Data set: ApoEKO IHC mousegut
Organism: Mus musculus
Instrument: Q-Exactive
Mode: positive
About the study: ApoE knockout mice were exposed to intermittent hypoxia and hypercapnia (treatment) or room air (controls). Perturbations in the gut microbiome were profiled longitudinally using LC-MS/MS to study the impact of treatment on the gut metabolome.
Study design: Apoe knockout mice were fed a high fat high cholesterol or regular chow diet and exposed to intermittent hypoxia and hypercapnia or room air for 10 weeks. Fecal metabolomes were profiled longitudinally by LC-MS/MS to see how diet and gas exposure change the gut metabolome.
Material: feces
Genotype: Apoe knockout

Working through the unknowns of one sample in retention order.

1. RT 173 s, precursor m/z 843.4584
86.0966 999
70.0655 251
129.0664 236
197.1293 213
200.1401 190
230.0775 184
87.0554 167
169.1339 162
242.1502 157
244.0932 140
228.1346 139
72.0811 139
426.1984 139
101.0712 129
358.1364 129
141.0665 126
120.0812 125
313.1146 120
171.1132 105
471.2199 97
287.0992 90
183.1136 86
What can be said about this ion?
Low-mass fragments fit 171.1132 C8H15N2O2+, 169.1339 C9H17N2O+, 141.0665 C6H9N2O2+, 129.0664 C5H9N2O2+, 120.0812 C8H10N+, 101.0712 C4H9N2O+, 87.0554 C3H7N2O+, 86.0966 C5H12N+, 72.0811 C4H10N+, 70.0655 C4H8N+. Possible markers: 86.0966 (leucine or isoleucine immonium), 70.0655 (proline immonium).

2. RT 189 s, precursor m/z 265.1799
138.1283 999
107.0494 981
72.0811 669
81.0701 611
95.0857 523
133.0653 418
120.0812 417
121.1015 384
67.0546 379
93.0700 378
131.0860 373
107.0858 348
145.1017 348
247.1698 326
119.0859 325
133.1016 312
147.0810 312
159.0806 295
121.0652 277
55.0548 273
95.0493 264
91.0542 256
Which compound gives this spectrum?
Precursor loses H2O to 247.1698. Low-mass fragments fit 145.1017 C11H13+, 133.1016 C10H13+, 131.0860 C10H11+, 121.1015 C9H13+, 121.0652 C8H9O+, 119.0859 C9H11+, 107.0858 C8H11+, 107.0494 C7H7O+, 95.0857 C7H11+, 95.0493 C6H7O+, 93.0700 C7H9+, 91.0542 C7H7+, 81.0701 C6H9+, 72.0811 C4H10N+, 67.0546 C5H7+, 55.0548 C4H7+. Possible markers: 91.0542 (benzyl or tropylium).

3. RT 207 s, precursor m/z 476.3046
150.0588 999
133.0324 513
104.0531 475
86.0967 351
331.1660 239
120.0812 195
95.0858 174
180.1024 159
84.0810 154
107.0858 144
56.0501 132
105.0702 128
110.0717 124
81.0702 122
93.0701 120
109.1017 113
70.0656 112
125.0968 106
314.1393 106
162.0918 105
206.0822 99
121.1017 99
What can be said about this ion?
Ranked ion formulas (unconfirmed): C24H46NO6S+ 0.47. Low-mass fragments fit 125.0968 C8H13O+, 121.1017 C9H13+, 120.0812 C8H10N+, 110.0717 C5H8N3+, 109.1017 C8H13+, 107.0858 C8H11+, 105.0702 C8H9+, 95.0858 C7H11+, 93.0701 C7H9+, 86.0967 C5H12N+, 84.0810 C5H10N+, 81.0702 C6H9+, 70.0656 C4H8N+, 56.0501 C3H6N+. Possible markers: 120.0812 (phenylalanine immonium), 84.0810 (lysine or pipecolate immonium).

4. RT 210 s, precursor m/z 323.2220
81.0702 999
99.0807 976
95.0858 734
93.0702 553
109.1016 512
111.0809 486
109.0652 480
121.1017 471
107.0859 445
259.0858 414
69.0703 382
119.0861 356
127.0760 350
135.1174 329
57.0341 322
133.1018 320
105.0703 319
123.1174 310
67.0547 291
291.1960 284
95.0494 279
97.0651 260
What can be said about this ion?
Precursor loses CH4O to 291.1960. Low-mass fragments fit 135.1174 C10H15+, 133.1018 C10H13+, 127.0760 C7H11O2+, 123.1174 C9H15+, 121.1017 C9H13+, 119.0861 C9H11+, 111.0809 C7H11O+, 109.1016 C8H13+, 109.0652 C7H9O+, 107.0859 C8H11+, 105.0703 C8H9+, 99.0807 C6H11O+, 97.0651 C6H9O+, 95.0858 C7H11+, 95.0494 C6H7O+, 93.0702 C7H9+, 81.0702 C6H9+, 69.0703 C5H9+, 67.0547 C5H7+, 57.0341 C3H5O+.

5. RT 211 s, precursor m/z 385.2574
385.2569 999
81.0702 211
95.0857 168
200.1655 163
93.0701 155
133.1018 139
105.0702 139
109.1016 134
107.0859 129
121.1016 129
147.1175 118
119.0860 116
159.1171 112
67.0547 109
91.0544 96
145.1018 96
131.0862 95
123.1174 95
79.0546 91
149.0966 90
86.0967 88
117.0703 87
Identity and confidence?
Low-mass fragments fit 159.1171 C12H15+, 149.0966 C10H13O+, 147.1175 C11H15+, 145.1018 C11H13+, 133.1018 C10H13+, 131.0862 C10H11+, 123.1174 C9H15+, 121.1016 C9H13+, 119.0860 C9H11+, 117.0703 C9H9+, 109.1016 C8H13+, 107.0859 C8H11+, 105.0702 C8H9+, 95.0857 C7H11+, 93.0701 C7H9+, 91.0544 C7H7+, 86.0967 C5H12N+, 81.0702 C6H9+, 79.0546 C6H7+, 67.0547 C5H7+. Possible markers: 91.0544 (benzyl or tropylium), 86.0967 (leucine or isoleucine immonium).

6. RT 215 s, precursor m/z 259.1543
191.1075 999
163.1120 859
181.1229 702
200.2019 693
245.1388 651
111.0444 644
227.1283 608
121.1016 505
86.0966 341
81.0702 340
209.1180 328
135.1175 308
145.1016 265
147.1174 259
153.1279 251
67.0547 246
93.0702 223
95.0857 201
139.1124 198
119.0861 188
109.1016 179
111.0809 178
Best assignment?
Precursor loses CH4O to 227.1283. Low-mass fragments fit 153.1279 C10H17O+, 139.1124 C9H15O+, 135.1175 C10H15+, 121.1016 C9H13+, 111.0809 C7H11O+, 111.0444 C6H7O2+, 109.1016 C8H13+, 95.0857 C7H11+, 93.0702 C7H9+, 86.0966 C5H12N+, 81.0702 C6H9+, 67.0547 C5H7+. Possible markers: 86.0966 (leucine or isoleucine immonium).

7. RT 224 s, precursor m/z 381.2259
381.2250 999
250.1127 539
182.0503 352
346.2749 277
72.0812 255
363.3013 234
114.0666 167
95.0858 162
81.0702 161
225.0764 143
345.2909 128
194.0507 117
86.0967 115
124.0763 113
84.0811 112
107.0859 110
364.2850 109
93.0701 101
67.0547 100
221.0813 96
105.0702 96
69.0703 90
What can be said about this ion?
Low-mass fragments fit 124.0763 C7H10NO+, 114.0666 C4H8N3O+, 107.0859 C8H11+, 105.0702 C8H9+, 95.0858 C7H11+, 93.0701 C7H9+, 86.0967 C5H12N+, 84.0811 C5H10N+, 81.0702 C6H9+, 72.0812 C4H10N+, 69.0703 C5H9+, 67.0547 C5H7+. Possible markers: 86.0967 (leucine or isoleucine immonium), 84.0811 (lysine or pipecolate immonium).

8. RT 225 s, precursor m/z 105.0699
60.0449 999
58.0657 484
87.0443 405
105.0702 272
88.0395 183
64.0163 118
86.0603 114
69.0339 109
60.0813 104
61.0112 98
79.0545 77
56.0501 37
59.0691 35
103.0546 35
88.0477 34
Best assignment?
Tentative composition C8H9+. May be an in-source fragment. Much of the strong signal is not assigned to this ion.

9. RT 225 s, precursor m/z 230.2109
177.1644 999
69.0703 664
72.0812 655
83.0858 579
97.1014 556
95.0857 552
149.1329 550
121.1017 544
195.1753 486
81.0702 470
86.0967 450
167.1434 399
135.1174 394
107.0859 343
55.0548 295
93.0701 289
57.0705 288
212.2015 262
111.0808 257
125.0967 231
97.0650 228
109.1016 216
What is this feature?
Likely formula C13H27NO2 ([M+H]+, ion C13H28NO2+). Likely class: Fatty Acyls. Estimated probability 0.80.
Annotated peaks: 55.0548 C4H7+; 57.0705 C4H9+; 69.0703 C5H9+; 72.0812 C4H10N+; 81.0702 C6H9+; 83.0858 C6H11+; 86.0967 C5H12N+; 93.0701 C7H9+; 95.0857 C7H11+; 97.0650 C6H9O+; 97.1014 C7H13+; 107.0859 C8H11+; 109.1016 C8H13+; 111.0808 C7H11O+; 121.1017 C9H13+; 125.0967 C8H13O+; 135.1174 C10H15+ (C3H13NO2 lost); 149.1329 C11H17+ (C2H11NO2 lost); 167.1434 C11H19O+ (C2H9NO lost); 177.1644 C13H21+ (2 H2O + NH3 lost); 195.1753 C13H23O+ (H2O + NH3 lost); 212.2015 C13H26NO+ (H2O lost)
Candidates for C13H27NO2 [M+H]+, with the chance of each: NC(=O)CCCCCCCCCCCCO (in silico) (0.07); 13-amino-tridecanoic acid, NCCCCCCCCCCCCC(=O)O (0.05); 12-aminotridecanoic acid, CC(N)CCCCCCCCCCC(=O)O (0.05); none of these (0.83)

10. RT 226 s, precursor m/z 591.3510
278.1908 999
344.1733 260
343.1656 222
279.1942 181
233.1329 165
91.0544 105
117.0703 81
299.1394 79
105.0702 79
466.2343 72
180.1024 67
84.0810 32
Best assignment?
Low-mass fragments fit 117.0703 C9H9+, 105.0702 C8H9+, 91.0544 C7H7+.

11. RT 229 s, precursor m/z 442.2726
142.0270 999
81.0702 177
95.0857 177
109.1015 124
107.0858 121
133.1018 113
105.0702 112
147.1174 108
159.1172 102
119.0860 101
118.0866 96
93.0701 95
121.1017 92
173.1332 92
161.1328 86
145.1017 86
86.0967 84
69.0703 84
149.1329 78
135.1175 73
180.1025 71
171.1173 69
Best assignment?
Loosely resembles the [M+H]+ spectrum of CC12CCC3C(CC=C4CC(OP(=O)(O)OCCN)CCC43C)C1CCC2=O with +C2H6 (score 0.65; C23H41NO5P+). Ranked ion formulas (unconfirmed): C23H41NO5P+ 0.72. Top candidate: [M+H]+ of C23H40NO5P. Under C23H41NO5P+: peaks explained: 180.1025 C10H14NO2+, 173.1332 C13H17+, 171.1173 C13H15+, 161.1328 C12H17+, 159.1172 C12H15+, 149.1329 C11H17+, 147.1174 C11H15+, 145.1017 C11H13+, 142.0270 C2H9NO4P+, 135.1175 C10H15+, 133.1018 C10H13+, 121.1017 C9H13+, 119.0860 C9H11+, 118.0866 C5H12NO2+, 109.1015 C8H13+, 107.0858 C8H11+, 105.0702 C8H9+, 95.0857 C7H11+, 93.0701 C7H9+, 86.0967 C5H12N+, 81.0702 C6H9+, 69.0703 C5H9+.

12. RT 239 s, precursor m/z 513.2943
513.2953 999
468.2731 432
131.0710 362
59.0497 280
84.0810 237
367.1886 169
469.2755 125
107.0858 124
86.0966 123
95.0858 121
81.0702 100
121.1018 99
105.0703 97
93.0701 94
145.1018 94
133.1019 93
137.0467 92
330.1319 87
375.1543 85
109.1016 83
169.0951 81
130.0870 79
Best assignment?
Tentative composition C27H42N2NaO6+. This ion alone may not settle the call. Estimated probability 0.75.
Annotated peaks: 59.0497 C3H7O+; 81.0702 C6H9+; 84.0810 C5H10N+; 86.0966 C5H12N+; 93.0701 C7H9+; 95.0858 C7H11+; 105.0703 C8H9+; 107.0858 C8H11+; 109.1016 C8H13+; 121.1018 C9H13+; 130.0870 C6H12NO2+; 131.0710 C6H11O3+; 133.1019 C10H13+; 137.0467 C7H7NO2+•; 145.1018 C11H13+; 169.0951 C6H14N2NaO2+; 330.1319 C16H21NNaO5+; 375.1543 C17H24N2NaO6+; 468.2731 C26H39NNaO5+ (CH3NO lost); 513.2953 C27H42N2NaO6+ (precursor)

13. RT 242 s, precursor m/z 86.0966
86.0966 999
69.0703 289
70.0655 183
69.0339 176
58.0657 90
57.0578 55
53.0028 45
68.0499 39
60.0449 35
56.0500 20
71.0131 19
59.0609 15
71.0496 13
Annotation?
Likely formula C5H11N ([M+H]+, ion C5H12N+). Estimated probability 0.83.
Annotated peaks: 56.0500 C3H6N+ (C2H6 lost); 58.0657 C3H8N+ (C2H4 lost); 69.0703 C5H9+ (NH3 lost); 70.0655 C4H8N+ (CH4 lost); 86.0966 C5H12N+ (precursor)
Candidates for C5H11N [M+H]+, with the chance of each: Piperidine, C1CCNCC1 (0.33); pentan-2-imine, CCCC(C)=N (0.09); none of these (0.58)

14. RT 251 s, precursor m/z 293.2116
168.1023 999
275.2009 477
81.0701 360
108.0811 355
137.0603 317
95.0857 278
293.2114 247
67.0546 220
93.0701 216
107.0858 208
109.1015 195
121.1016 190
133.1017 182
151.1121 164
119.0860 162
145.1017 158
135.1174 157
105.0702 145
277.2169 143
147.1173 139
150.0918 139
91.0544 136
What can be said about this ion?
The ion is C18H29O3+. Likely class: Fatty Acyls. Estimated probability 1.00.
Annotated peaks: 67.0546 C5H7+; 81.0701 C6H9+; 91.0544 C7H7+; 93.0701 C7H9+; 95.0857 C7H11+; 105.0702 C8H9+; 107.0858 C8H11+; 109.1015 C8H13+; 119.0860 C9H11+; 121.1016 C9H13+; 133.1017 C10H13+; 135.1174 C10H15+; 137.0603 C8H9O2+; 145.1017 C11H13+; 147.1173 C11H15+; 151.1121 C10H15O+; 275.2009 C18H27O2+ (H2O lost); 293.2114 C18H29O3+ (precursor)

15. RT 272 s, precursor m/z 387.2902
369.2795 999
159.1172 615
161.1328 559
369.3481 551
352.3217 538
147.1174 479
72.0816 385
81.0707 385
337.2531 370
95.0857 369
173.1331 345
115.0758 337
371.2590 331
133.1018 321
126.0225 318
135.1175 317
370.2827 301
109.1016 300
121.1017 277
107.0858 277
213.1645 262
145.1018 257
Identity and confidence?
[M+H-2H2O]+ of C25H42O5; probably COC(=O)CCC(C)C1CCC2C3C(O)C(O)C4CC(O)CCC4(C)C3CCC12C or a near isomer. Estimated probability 0.81.
Annotated peaks: 81.0707 C6H9+; 95.0857 C7H11+; 107.0858 C8H11+; 109.1016 C8H13+; 115.0758 C6H11O2+; 121.1017 C9H13+; 133.1018 C10H13+; 135.1175 C10H15+; 145.1018 C11H13+; 147.1174 C11H15+; 159.1172 C12H15+; 161.1328 C12H17+; 173.1331 C13H17+; 213.1645 C16H21+; 337.2531 C24H33O+ (CH6O2 lost); 369.2795 C25H37O2+ (H2O lost); 371.2590 C24H35O3+ (CH4 lost)
Candidates, with the chance of each: COC(=O)CCC(C)C1CCC2C3C(O)C(O)C4CC(O)CCC4(C)C3CCC12C as [M+H-2H2O]+ (0.22); COC(=O)CCC(C)C1CCC2C3C(O)CC4(O)CC(O)CCC4(C)C3CCC12C as [M+H-2H2O]+ (0.08); COC(=O)CCC(C)C1CCC2C3CC(=O)C4CC(O)CCC4(C)C3CCC12C as [M+H-H2O]+ (0.04); none of these (0.66)

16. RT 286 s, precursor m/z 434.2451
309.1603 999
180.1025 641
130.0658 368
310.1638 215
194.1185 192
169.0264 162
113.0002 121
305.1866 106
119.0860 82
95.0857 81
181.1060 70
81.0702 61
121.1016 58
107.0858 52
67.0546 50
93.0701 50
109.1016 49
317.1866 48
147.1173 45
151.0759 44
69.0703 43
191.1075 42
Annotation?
Low-mass fragments fit 130.0658 C9H8N+, 121.1016 C9H13+, 119.0860 C9H11+, 107.0858 C8H11+, 95.0857 C7H11+, 81.0702 C6H9+. Possible markers: 130.0658 (indole methylene).

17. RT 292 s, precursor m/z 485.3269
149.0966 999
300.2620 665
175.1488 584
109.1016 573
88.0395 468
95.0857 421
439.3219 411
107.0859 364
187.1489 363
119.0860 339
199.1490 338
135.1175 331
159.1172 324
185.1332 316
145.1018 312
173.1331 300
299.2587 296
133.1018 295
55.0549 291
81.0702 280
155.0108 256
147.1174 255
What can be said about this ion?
Precursor loses CH2O2 to 439.3219. Low-mass fragments fit 173.1331 C13H17+, 159.1172 C12H15+, 149.0966 C10H13O+, 147.1174 C11H15+, 145.1018 C11H13+, 135.1175 C10H15+, 133.1018 C10H13+, 119.0860 C9H11+, 109.1016 C8H13+, 107.0859 C8H11+, 95.0857 C7H11+, 88.0395 C3H6NO2+, 81.0702 C6H9+, 55.0549 C4H7+.

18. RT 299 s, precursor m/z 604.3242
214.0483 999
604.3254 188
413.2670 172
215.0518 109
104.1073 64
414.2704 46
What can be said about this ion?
Likely formula C34H47NO7 ([M+Na]+, ion C34H47NNaO7+). Likely class: Steroids and steroid derivatives. This ion alone may not settle the call. Estimated probability 0.88.
Annotated peaks: 104.1073 C5H14NO+; 214.0483 C10H9NNaO3+; 413.2670 C24H38NaO4+; 604.3254 C34H47NNaO7+ (precursor)

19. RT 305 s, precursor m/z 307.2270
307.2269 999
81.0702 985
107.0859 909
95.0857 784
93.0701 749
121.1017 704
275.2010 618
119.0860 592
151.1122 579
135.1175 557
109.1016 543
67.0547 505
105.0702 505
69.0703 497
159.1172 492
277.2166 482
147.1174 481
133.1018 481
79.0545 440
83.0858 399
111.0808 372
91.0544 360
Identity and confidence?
Tentatively the lipid MG 16:3 (C19H32O4, [M+H-H2O]+). Estimated probability 0.55.
Annotated peaks: 67.0547 C5H7+; 69.0703 C5H9+; 79.0545 C6H7+; 81.0702 C6H9+; 83.0858 C6H11+; 91.0544 C7H7+; 93.0701 C7H9+; 95.0857 C7H11+; 105.0702 C8H9+; 107.0859 C8H11+; 109.1016 C8H13+; 111.0808 C7H11O+; 119.0860 C9H11+; 121.1017 C9H13+; 133.1018 C10H13+; 135.1175 C10H15+; 147.1174 C11H15+; 151.1122 C10H15O+; 159.1172 C12H15+; 275.2010 C18H27O2+ (CH4O lost); 277.2166 C18H29O2+ (CH2O lost); 307.2269 C19H31O3+ (precursor)

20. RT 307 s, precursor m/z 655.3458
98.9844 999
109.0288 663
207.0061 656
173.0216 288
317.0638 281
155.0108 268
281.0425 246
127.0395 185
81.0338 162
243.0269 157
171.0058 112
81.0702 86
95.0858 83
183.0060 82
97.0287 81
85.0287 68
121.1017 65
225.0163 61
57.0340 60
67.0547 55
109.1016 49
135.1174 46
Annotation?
Tentatively the lipid PI 21:1 (C30H55O13P, [M+H]+). Estimated probability 0.56.
Annotated peaks: 57.0340 C3H5O+; 67.0547 C5H7+; 81.0338 C5H5O+; 81.0702 C6H9+; 85.0287 C4H5O2+; 95.0858 C7H11+; 97.0287 C5H5O2+; 98.9844 H4O4P+; 109.0288 C6H5O2+; 109.1016 C8H13+; 121.1017 C9H13+; 127.0395 C6H7O3+; 135.1174 C10H15+; 155.0108 C3H8O5P+; 171.0058 C3H8O6P+; 173.0216 C3H10O6P+; 183.0060 C4H8O6P+; 207.0061 C6H8O6P+; 225.0163 C6H10O7P+; 243.0269 C6H12O8P+; 281.0425 C9H14O8P+; 317.0638 C9H18O10P+

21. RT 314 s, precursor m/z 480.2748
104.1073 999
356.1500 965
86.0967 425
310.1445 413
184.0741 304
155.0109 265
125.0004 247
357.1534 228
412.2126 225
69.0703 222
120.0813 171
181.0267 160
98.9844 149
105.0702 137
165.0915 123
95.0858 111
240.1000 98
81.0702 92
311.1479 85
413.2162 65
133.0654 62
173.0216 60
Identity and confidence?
Precursor loses C5H8 to 412.2126. Low-mass fragments fit 120.0813 C8H10N+, 105.0702 C8H9+, 104.1073 C5H14NO+, 95.0858 C7H11+, 86.0967 C5H12N+, 81.0702 C6H9+, 69.0703 C5H9+. Possible markers: 120.0813 (phenylalanine immonium), 104.1073 (choline).

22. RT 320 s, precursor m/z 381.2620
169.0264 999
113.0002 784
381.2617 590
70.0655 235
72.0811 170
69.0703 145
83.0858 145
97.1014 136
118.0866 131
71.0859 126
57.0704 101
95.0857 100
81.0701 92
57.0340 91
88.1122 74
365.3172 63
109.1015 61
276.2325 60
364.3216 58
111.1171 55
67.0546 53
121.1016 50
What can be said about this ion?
Low-mass fragments fit 121.1016 C9H13+, 118.0866 C5H12NO2+, 111.1171 C8H15+, 109.1015 C8H13+, 97.1014 C7H13+, 95.0857 C7H11+, 88.1122 C5H14N+, 83.0858 C6H11+, 81.0701 C6H9+, 72.0811 C4H10N+, 71.0859 C5H11+, 70.0655 C4H8N+, 69.0703 C5H9+, 67.0546 C5H7+, 57.0704 C4H9+, 57.0340 C3H5O+. Possible markers: 70.0655 (proline immonium).
